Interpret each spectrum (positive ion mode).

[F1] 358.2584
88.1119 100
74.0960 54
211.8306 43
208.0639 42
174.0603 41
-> Best ion formula, uncertain: C19H36NO5+. This scan alone may not settle the call. The spectrum may be mixed. It comes off at 28.8 min. Energy setting: 30.
Fragment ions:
  88.1119 = C5H14N+
  74.0960 = C4H12N+

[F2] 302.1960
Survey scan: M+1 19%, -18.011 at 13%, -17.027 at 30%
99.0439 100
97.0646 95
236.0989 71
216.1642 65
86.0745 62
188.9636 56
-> Best ion formula, uncertain: C15H28NO5+. Some main peaks are unassigned, so the spectrum may be mixed. It comes off at 28.8 min. Energy setting: 30.

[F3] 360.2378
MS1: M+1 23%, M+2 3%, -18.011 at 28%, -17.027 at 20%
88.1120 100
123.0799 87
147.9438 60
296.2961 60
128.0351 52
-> Best ion formula, uncertain: C18H34NO6+. This scan alone may not settle the call. It comes off at 28.8 min. Energy setting: 30.
Fragment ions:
  123.0799 = C8H11O+
  88.1120 = C5H14N+

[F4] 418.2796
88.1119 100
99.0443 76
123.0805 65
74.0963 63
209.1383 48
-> Best ion formula, uncertain: C21H40NO7+. The spectrum may be mixed. It comes off at 28.8 min. Energy setting: 30.
Fragment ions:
  209.1383 = C9H21O5+
  123.0805 = C8H11O+
  99.0443 = C5H7O2+
  88.1119 = C5H14N+
  74.0963 = C4H12N+

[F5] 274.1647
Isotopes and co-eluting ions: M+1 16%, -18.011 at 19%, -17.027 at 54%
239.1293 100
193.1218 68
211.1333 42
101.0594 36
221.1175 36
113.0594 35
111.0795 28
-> C13H24NO5+; most likely C13H20O5 as [M+NH4]+. No structure assigned. It comes off at 28.8 min. Energy setting: 30.
Chance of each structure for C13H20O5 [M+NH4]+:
  CC1CC(C)(C2OC(=O)C(C)C(O)C2C)OC1=O, p=0.19
  CC(=O)C1(C)CC2(O)CC(C)(C(C)=O)OC2(C)O1, p=0.08
  not listed, p=0.73
Fragment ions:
  221.1175 = C13H17O3+ (2 H2O + NH3 lost)
  211.1333 = C12H19O3+ (CH5NO2 lost)
  193.1218 = C12H17O2+ (CH7NO3 lost)
  113.0594 = C6H9O2+
  111.0795 = C7H11O+
  101.0594 = C5H9O2+

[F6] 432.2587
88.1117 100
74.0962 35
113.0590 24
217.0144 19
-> Best ion formula, uncertain: C21H38NO8+. This scan alone may not settle the call. The spectrum may be mixed. It comes off at 28.8 min. Energy setting: 30.
Fragment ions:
  113.0590 = C6H9O2+
  88.1117 = C5H14N+
  74.0962 = C4H12N+

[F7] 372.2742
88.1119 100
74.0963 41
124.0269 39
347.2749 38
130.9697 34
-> Best ion formula, uncertain: C20H38NO5+. The spectrum may be mixed. It comes off at 28.8 min. Energy setting: 30.

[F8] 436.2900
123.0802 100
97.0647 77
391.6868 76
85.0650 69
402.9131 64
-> Best ion formula, uncertain: C21H42NO8+. This ion alone may not settle the call. The spectrum may be mixed. It comes off at 28.8 min. Energy setting: 30.
Fragment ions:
  123.0802 = C8H11O+
  97.0647 = C6H9O+
  85.0650 = C5H9O+

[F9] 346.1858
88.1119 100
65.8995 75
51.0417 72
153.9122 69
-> Best ion formula, uncertain: C16H28NO7+. This scan alone may not settle the call. Some main peaks are unassigned, so the spectrum may be mixed. The spectrum may be mixed. It comes off at 28.8 min. Energy setting: 30.

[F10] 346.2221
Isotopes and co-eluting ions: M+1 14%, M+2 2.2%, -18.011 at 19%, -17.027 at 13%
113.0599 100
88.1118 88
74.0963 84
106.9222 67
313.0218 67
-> Best ion formula, uncertain: C17H32NO6+. This scan alone may not settle the call. It comes off at 28.8 min. Energy setting: 30.
Chance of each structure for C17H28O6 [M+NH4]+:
  CCCCCCCCCCC(C(=O)O)C1(C(=O)O)CCC(=O)O1, p=0.21
  not listed, p=0.79
Fragment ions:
  113.0599 = C6H9O2+
  88.1118 = C5H14N+
  74.0963 = C4H12N+

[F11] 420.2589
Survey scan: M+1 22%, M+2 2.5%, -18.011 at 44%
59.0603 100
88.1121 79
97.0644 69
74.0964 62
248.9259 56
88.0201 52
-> Composition C20H38NO8+; not identified further. This scan alone may not settle the call. It comes off at 28.8 min. Energy setting: 30.
Fragment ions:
  97.0644 = C6H9O+
  88.1121 = C5H14N+
  74.0964 = C4H12N+

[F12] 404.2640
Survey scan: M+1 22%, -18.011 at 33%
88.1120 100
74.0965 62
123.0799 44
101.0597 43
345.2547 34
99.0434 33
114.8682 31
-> Best ion formula, uncertain: C20H38NO7+. It comes off at 28.8 min. Energy setting: 30.
Fragment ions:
  123.0799 = C8H11O+
  101.0597 = C5H9O2+
  99.0434 = C5H7O2+
  88.1120 = C5H14N+
  74.0965 = C4H12N+

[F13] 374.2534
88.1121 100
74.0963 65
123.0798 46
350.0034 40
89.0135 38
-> Best ion formula, uncertain: C19H36NO6+. This scan alone may not settle the call. The spectrum may be mixed. It comes off at 28.8 min. Energy setting: 30.
Fragment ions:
  123.0798 = C8H11O+
  88.1121 = C5H14N+
  74.0963 = C4H12N+

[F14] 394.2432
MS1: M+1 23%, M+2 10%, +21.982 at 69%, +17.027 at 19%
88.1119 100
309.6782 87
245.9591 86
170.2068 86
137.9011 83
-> Best ion formula, uncertain: C18H36NO8+. This ion alone may not settle the call. Some main peaks are unassigned, so the spectrum may be mixed. It comes off at 28.8 min. Energy setting: 30.

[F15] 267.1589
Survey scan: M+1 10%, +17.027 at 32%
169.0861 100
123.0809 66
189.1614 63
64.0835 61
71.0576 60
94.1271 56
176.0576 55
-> Best ion formula, uncertain: C15H23O4+. Some main peaks are unassigned, so the spectrum may be mixed. It comes off at 28.8 min. Energy setting: 30.

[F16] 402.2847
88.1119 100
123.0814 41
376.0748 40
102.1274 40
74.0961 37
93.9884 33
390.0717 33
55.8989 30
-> Best ion formula, uncertain: C21H40NO6+. The spectrum may be mixed. It comes off at 28.8 min. Energy setting: 30.
Fragment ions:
  102.1274 = C6H16N+
  88.1119 = C5H14N+
  74.0961 = C4H12N+

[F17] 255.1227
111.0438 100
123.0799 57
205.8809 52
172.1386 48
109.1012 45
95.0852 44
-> Best ion formula, uncertain: C13H19O5+. The spectrum may be mixed. It comes off at 28.8 min. Energy setting: 30.
Chance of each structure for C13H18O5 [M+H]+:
  C=CCOCC(CC(=C)C(=O)OC)OC(=O)C=C, p=0.10
  not listed, p=0.90
Fragment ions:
  123.0799 = C8H11O+
  111.0438 = C6H7O2+
  109.1012 = C8H13+
  95.0852 = C7H11+

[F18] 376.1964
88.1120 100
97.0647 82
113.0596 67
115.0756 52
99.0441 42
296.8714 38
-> Best ion formula, uncertain: C17H30NO8+. The spectrum may be mixed. It comes off at 28.8 min. Energy setting: 30.
Fragment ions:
  115.0756 = C6H11O2+
  113.0596 = C6H9O2+
  99.0441 = C5H7O2+
  97.0647 = C6H9O+

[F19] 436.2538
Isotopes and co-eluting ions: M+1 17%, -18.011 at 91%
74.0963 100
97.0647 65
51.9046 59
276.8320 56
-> Best ion formula, uncertain: C20H38NO9+. This ion alone may not settle the call. It comes off at 28.8 min. Energy setting: 30.
Fragment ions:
  97.0647 = C6H9O+
  74.0963 = C4H12N+

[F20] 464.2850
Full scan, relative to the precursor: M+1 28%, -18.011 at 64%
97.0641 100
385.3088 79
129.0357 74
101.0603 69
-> C22H42NO9+; most likely C22H38O9 as [M+NH4]+. No structure assigned. This scan alone may not settle the call. It comes off at 28.8 min. Energy setting: 30.
Fragment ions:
  101.0603 = C5H9O2+
  97.0641 = C6H9O+

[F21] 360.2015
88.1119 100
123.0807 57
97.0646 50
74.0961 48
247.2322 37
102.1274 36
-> Best ion formula, uncertain: C17H30NO7+. This scan alone may not settle the call. The spectrum may be mixed. It comes off at 28.8 min. Energy setting: 30.
Fragment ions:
  123.0807 = C8H11O+
  102.1274 = C6H16N+
  97.0646 = C6H9O+
  88.1119 = C5H14N+
  74.0961 = C4H12N+

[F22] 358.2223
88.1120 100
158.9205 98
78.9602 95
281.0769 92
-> Best ion formula, uncertain: C18H32NO6+. This scan alone may not settle the call. Some main peaks are unassigned, so the spectrum may be mixed. The spectrum may be mixed. It comes off at 28.8 min. Energy setting: 30.

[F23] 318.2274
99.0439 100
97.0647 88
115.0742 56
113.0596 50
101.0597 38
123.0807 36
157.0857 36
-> Best ion formula, uncertain: C16H32NO5+. The spectrum may be mixed. It comes off at 28.8 min. Energy setting: 30.
Fragment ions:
  157.0857 = C8H13O3+
  123.0807 = C8H11O+
  115.0742 = C6H11O2+
  113.0596 = C6H9O2+
  101.0597 = C5H9O2+
  99.0439 = C5H7O2+
  97.0647 = C6H9O+

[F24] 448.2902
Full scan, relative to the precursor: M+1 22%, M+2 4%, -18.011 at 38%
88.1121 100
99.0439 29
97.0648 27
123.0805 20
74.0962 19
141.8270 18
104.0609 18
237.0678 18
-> Best ion formula, uncertain: C22H42NO8+. It comes off at 28.8 min. Energy setting: 30.
Fragment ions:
  123.0805 = C8H11O+
  104.0609 = C8H8+•
  99.0439 = C5H7O2+
  97.0648 = C6H9O+
  88.1121 = C5H14N+
  74.0962 = C4H12N+

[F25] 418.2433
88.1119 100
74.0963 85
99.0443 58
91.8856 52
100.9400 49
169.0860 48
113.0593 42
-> Best ion formula, uncertain: C20H36NO8+. This ion alone may not settle the call. The spectrum may be mixed. It comes off at 28.8 min. Energy setting: 30.
Fragment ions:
  169.0860 = C9H13O3+
  113.0593 = C6H9O2+
  99.0443 = C5H7O2+
  88.1119 = C5H14N+
  74.0963 = C4H12N+

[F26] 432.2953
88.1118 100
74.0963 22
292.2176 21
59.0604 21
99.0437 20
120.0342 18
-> Best ion formula, uncertain: C22H42NO7+. This scan alone may not settle the call. The spectrum may be mixed. It comes off at 28.8 min. Energy setting: 30.
Fragment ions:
  99.0437 = C5H7O2+
  88.1118 = C5H14N+
  74.0963 = C4H12N+

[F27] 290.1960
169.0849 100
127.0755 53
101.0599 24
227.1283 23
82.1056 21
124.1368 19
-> C14H28NO5+; most likely C14H24O5 as [M+NH4]+. No structure assigned. Some main peaks are unassigned, so the spectrum may be mixed. The spectrum may be mixed. It comes off at 28.8 min. Energy setting: 30.

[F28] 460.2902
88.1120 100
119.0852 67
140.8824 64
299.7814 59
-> Best ion formula, uncertain: C23H42NO8+. This scan alone may not settle the call. The spectrum may be mixed. It comes off at 28.8 min. Energy setting: 30.
Fragment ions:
  119.0852 = C9H11+
  88.1120 = C5H14N+

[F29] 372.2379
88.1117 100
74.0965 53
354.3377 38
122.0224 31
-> Best ion formula, uncertain: C19H34NO6+. This scan alone may not settle the call. The spectrum may be mixed. It comes off at 28.8 min. Energy setting: 30.
Fragment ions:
  88.1117 = C5H14N+
  74.0965 = C4H12N+

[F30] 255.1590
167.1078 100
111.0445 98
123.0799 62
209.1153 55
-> Composition C14H23O4+; not identified further. This scan alone may not settle the call. The spectrum may be mixed. It comes off at 28.8 min. Energy setting: 30.
Fragment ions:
  123.0799 = C8H11O+
  111.0445 = C6H7O2+

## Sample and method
Source: Caenorhabditis elegans
Acquired on: Thermo Orbitrap ID-X Tribrid
Medium: NGM plates with OP50, 51 mM NaCl
Genotype: osm-8(dr170) mutant
Method: positive mode lipidomics, C18
Material: whole worms (day 1 adults)
Time: day 1 adult
This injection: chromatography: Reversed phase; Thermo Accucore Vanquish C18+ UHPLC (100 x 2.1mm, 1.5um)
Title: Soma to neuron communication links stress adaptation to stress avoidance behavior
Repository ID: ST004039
